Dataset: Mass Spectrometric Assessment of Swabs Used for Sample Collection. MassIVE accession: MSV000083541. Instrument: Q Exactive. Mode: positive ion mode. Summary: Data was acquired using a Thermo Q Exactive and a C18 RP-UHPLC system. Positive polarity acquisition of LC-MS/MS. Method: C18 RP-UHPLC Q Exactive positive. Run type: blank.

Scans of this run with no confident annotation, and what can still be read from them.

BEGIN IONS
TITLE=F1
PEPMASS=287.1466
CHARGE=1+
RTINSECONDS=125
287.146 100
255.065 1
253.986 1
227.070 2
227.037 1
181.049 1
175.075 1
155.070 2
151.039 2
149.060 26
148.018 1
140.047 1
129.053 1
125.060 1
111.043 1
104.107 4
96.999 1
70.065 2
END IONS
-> Low-mass fragments fit 104.107 C5H14NO+, 70.065 C4H8N+. Often a marker: 104.107 (choline); isomers are possible. No confident formula. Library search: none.

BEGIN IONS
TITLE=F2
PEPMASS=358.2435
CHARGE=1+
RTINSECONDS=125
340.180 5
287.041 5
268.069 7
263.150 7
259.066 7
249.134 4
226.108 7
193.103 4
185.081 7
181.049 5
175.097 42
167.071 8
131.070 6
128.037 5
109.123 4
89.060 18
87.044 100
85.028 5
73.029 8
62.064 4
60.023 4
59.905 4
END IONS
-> Low-mass fragments fit 131.070 C6H11O3+, 89.060 C4H9O2+, 87.044 C4H7O2+, 85.028 C4H5O2+, 73.029 C3H5O2+. Often a marker: 89.060 (polyethylene glycol unit); isomers are possible. No confident formula. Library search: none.

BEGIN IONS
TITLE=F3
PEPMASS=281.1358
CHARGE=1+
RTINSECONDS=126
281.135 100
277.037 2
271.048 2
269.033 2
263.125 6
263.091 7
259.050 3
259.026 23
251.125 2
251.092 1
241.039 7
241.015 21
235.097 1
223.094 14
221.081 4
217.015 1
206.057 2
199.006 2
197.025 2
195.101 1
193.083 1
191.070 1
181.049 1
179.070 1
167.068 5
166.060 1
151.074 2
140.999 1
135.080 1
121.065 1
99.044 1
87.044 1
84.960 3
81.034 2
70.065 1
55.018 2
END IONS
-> Losses from the precursor: H2O to 263.125. Low-mass fragments fit 87.044 C4H7O2+, 81.034 C5H5O+, 55.018 C3H3O+. No confident formula. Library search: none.

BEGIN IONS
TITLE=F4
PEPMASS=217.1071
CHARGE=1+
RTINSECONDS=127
217.106 30 C10H17O5+ precursor
199.005 1
189.091 1
161.081 20 C7H13O4+ loss of C3H4O
157.101 2
153.090 1
149.060 3
144.073 3
143.070 100 C7H11O3+ loss of C3H6O2
136.904 1
132.958 1
125.096 1
125.060 11 C7H9O2+ loss of C3H8O3
115.076 9 C6H11O2+ loss of C4H6O3
107.086 1
97.101 4
97.065 24 C6H9O+ loss of C4H8O4
97.028 1
81.070 3
81.034 1
79.054 12 C6H7+ loss of C4H10O5
73.065 6 C4H9O+ loss of C6H8O4
69.070 52 C5H9+ loss of C5H8O5
67.055 1
57.034 12 C3H5O+ loss of C7H12O4
55.055 3
END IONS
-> Best ion formula, uncertain: C10H17O5+. Confidence 0.59.

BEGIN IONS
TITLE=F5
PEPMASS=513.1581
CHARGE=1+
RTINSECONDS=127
513.158 100 C21H30NaO13+ precursor
453.138 4 C19H26NaO11+ loss of C2H4O2
451.158 14 C20H28NaO10+ loss of CH2O3
379.240 2
369.119 4 C17H21O9+ loss of C4H9NaO4
329.085 14 C12H18NaO9+ loss of C9H12O4
267.085 3 C11H16NaO6+
207.063 6 C9H12NaO4+
206.055 10 C9H11NaO4+•
185.043 5 C6H10NaO5+
140.068 36
74.097 4
END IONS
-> C21H30NaO13+; most likely C21H30O13 as [M+Na]+. No structure assigned. Confidence 0.97.
Possible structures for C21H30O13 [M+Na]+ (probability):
- 0.15 COc1cc(CO)cc(OC)c1OC1OC(COC(=O)CC(C)(O)CC(=O)O)C(O)C(O)C1O (in silico)
- 0.06 COc1cc(OC2OC(COC(=O)CC(C)(O)CC(=O)O)C(O)C(O)C2O)cc(OC)c1OC (in silico)
- 0.79 none of these

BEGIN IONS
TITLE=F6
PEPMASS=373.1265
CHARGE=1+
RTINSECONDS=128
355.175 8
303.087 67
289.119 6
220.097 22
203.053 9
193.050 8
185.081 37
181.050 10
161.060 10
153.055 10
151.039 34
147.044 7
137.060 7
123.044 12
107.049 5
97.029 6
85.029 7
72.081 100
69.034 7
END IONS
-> Low-mass fragments fit 153.055 C8H9O3+, 137.060 C8H9O2+, 123.044 C7H7O2+, 97.029 C5H5O2+, 85.029 C4H5O2+, 72.081 C4H10N+, 69.034 C4H5O+. No confident formula. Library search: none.

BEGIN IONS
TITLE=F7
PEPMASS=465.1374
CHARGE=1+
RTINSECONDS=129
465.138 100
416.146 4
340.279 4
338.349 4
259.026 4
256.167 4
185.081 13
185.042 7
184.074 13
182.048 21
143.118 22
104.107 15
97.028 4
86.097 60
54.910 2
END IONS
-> Low-mass fragments fit 104.107 C5H14NO+, 97.028 C5H5O2+, 86.097 C5H12N+. Often a marker: 104.107 (choline); isomers are possible. No confident formula. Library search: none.

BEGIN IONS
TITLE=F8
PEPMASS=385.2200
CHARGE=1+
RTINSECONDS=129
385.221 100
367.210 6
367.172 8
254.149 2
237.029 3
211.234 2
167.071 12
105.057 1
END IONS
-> Losses from the precursor: H2O to 367.210. Low-mass fragments fit 167.071 C9H11O3+. No confident formula. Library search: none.

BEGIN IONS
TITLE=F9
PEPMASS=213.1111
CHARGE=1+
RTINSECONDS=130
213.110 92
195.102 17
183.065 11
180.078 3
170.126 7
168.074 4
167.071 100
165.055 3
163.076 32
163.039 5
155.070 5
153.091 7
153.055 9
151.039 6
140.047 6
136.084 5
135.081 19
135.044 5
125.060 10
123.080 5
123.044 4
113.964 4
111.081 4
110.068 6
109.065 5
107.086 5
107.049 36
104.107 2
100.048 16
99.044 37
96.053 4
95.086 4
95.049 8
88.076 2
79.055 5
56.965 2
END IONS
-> Losses from the precursor: H2O to 195.102, C2H6O to 167.071. Candidate ion formulas, none certain: C11H17O4+, score 0.82. If C11H17O4+: fragment formulas: 195.102 C11H15O3+, 183.065 C9H11O4+, 167.071 C9H11O3+, 163.076 C10H11O2+, 155.070 C8H11O3+, 153.091 C9H13O2+, 153.055 C8H9O3+, 151.039 C8H7O3+, 135.081 C9H11O+, 135.044 C8H7O2+, 125.060 C7H9O2+, 123.044 C7H7O2+, 109.065 C7H9O+, 107.086 C8H11+, 107.049 C7H7O+, 99.044 C5H7O2+, 95.086 C7H11+, 95.049 C6H7O+, 79.055 C6H7+. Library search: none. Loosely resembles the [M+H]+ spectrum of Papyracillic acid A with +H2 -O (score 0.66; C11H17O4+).

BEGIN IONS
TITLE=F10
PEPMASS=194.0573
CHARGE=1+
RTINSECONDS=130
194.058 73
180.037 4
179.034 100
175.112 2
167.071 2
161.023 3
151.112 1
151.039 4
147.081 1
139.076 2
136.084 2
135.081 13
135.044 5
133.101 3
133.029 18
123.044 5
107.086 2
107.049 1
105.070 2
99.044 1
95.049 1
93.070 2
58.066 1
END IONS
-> Likely calcium adduct ion: CaC4H14N2O4+. Confidence 0.63.

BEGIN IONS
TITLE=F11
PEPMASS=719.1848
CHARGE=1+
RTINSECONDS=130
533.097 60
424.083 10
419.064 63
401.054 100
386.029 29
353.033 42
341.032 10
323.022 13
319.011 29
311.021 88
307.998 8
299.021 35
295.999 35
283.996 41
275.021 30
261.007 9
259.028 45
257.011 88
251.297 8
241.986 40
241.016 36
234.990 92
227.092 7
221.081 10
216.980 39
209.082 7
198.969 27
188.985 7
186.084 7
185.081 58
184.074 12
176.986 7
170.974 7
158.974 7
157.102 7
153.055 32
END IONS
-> Low-mass fragments fit 157.102 C12H13+, 153.055 C8H9O3+. No confident formula. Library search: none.

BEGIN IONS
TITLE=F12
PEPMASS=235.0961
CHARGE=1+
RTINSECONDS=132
235.096 100 C13H15O4+ precursor
221.045 51
220.072 9 C12H12O4+•
217.122 2
213.021 4
207.102 7 C12H15O3+ loss of CO
207.066 2 C11H11O4+ loss of C2H4
205.050 8 C11H9O4+ loss of C2H6
204.078 24 C12H12O3+•
203.071 8 C12H11O3+ loss of CH4O
203.035 5
193.049 5 C10H9O4+ loss of C3H6
191.070 7 C11H11O3+ loss of C2H4O
189.091 7 C12H13O2+ loss of CH2O2
189.055 6 C11H9O3+ loss of C2H6O
185.081 4 C9H13O4+ loss of C4H2
177.091 2 C11H13O2+ loss of C2H2O2
177.055 2 C10H9O3+ loss of C3H6O
176.083 8 C11H12O2+•
175.112 4
175.076 19 C11H11O2+ loss of C2H4O2
175.039 7 C10H7O3+ loss of C3H8O
173.059 2 C11H9O2+ loss of C2H6O2
165.055 2 C9H9O3+ loss of C4H6O
161.060 7 C10H9O2+ loss of C3H6O2
158.974 2
147.081 7 C10H11O+ loss of C3H4O3
132.958 2
123.044 4 C7H7O2+ loss of C6H8O2
121.065 2 C8H9O+ loss of C5H6O3
119.085 2 C9H11+ loss of C4H4O4
109.065 2 C7H9O+ loss of C6H6O3
105.070 4 C8H9+ loss of C5H6O4
95.049 2 C6H7O+ loss of C7H8O3
91.054 4 C7H7+ loss of C6H8O4
56.965 2
END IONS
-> Ion formula C13H15O4+; adduct and structure open. Confidence 1.00.
Possible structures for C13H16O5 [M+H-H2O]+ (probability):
- 0.15 Methyl 3,4,5-trimethoxycinnamate, COC(=O)C=Cc1cc(OC)c(OC)c(OC)c1
- 0.85 none of these

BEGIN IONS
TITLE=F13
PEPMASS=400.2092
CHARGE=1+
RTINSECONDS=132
400.209 21 C16H35NO8P+ precursor
386.030 4
382.199 8 C16H33NO7P+ loss of H2O
311.021 3
299.020 2
295.998 3
283.997 4
257.012 3
241.988 5
234.990 5
217.144 5 C11H21O4+ loss of C5H14NO4P
216.980 2
185.078 4
184.074 100 C5H15NO4P+
158.974 2
153.055 4
125.000 7 C2H6O4P+
105.110 2
104.107 98 C5H14NO+
97.101 2
86.097 20 C5H12N+
60.081 6 C3H10N+
END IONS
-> Tentatively the lipid LPC 8:0;O (C16H34NO8P, [M+H]+). Confidence 0.62.

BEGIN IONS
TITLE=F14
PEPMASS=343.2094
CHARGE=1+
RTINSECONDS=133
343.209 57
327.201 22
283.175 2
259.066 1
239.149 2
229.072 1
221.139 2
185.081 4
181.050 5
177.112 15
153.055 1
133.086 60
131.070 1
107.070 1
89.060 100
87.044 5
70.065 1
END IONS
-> Low-mass fragments fit 133.086 C6H13O3+, 89.060 C4H9O2+, 87.044 C4H7O2+. Often a marker: 133.086 (polyethylene glycol unit), 89.060 (polyethylene glycol unit); isomers are possible. Candidate ion formulas, none certain: C18H31O6+, score 0.34. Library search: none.

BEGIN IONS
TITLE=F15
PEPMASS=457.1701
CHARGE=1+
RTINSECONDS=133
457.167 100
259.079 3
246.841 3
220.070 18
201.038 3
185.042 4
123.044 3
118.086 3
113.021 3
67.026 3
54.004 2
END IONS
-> Low-mass fragments fit 118.086 C5H12NO2+. No confident formula. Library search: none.

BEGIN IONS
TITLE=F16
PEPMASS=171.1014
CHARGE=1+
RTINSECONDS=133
171.102 32 C9H15O3+ precursor
156.094 6
155.034 28
153.091 36 C9H13O2+ loss of H2O
148.978 10
143.107 100 C8H15O2+ loss of CO
143.086 6
142.058 8
139.039 74
127.039 10 C6H7O3+ loss of C3H8
125.096 67
125.060 6 C7H9O2+ loss of C2H6O
112.048 5
111.081 10 C7H11O+ loss of C2H4O2
111.044 54 C6H7O2+ loss of C3H8O
109.065 9 C7H9O+ loss of C2H6O2
107.086 53 C8H11+ loss of CH2O2 + H2O
100.048 5
99.044 11 C5H7O2+ loss of C4H8O
97.101 15 C7H13+ loss of C2H2O3
97.065 7 C6H9O+ loss of C3H6O2
95.049 24 C6H7O+ loss of C3H8O2
93.070 6 C7H9+ loss of C2H6O3
89.071 18
85.065 12 C5H9O+ loss of C4H6O2
85.029 5 C4H5O2+ loss of C5H10O
83.086 8 C6H11+ loss of C3H4O3
83.049 13 C5H7O+ loss of C4H8O2
81.070 15 C6H9+ loss of C3H6O3
79.055 8 C6H7+ loss of C3H8O3
72.045 12
71.049 41 C4H7O+ loss of C5H8O2
69.034 7 C4H5O+ loss of C5H10O2
67.055 6 C5H7+ loss of C4H8O3
56.965 9
55.055 8 C4H7+ loss of C5H8O3
END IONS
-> C9H15O3+; most likely C9H14O3 as [M+H]+. No structure assigned. Confidence 0.85.
Possible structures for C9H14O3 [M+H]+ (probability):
- 0.06 3-butyl-5-hydroxy-5-methylfuran-2-one, CCCCC1=CC(C)(O)OC1=O
- 0.04 4-butyl-3-hydroxy-2-methyl-2H-furan-5-one, CCCCC1=C(O)C(C)OC1=O
- 0.04 5-pentanoyloxolan-2-one, CCCCC(=O)C1CCC(=O)O1
- 0.86 none of these
